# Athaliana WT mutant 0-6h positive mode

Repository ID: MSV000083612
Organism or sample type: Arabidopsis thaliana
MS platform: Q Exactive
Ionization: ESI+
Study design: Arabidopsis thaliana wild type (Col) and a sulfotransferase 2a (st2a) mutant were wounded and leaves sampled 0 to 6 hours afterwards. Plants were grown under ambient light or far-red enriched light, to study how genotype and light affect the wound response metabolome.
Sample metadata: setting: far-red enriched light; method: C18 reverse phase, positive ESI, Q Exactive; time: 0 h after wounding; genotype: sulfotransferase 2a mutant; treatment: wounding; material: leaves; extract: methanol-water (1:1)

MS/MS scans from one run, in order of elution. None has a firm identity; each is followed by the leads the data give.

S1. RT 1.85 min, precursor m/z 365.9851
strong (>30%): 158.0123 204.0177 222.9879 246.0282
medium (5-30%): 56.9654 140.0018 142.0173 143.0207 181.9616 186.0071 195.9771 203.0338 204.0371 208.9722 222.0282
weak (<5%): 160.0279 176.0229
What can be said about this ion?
Probably not a sample metabolite as such: calcium adduct ion, CaC17H10O5S+. Confidence 0.57.

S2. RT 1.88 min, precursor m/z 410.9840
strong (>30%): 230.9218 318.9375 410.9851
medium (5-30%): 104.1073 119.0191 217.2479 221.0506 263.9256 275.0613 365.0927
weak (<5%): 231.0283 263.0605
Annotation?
Likely inorganic or metal-containing ion. Confidence 0.80.

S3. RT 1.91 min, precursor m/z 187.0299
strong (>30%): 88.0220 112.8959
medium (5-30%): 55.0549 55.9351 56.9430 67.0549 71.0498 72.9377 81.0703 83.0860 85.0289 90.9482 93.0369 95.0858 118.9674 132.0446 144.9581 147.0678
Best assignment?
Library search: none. No confident formula.
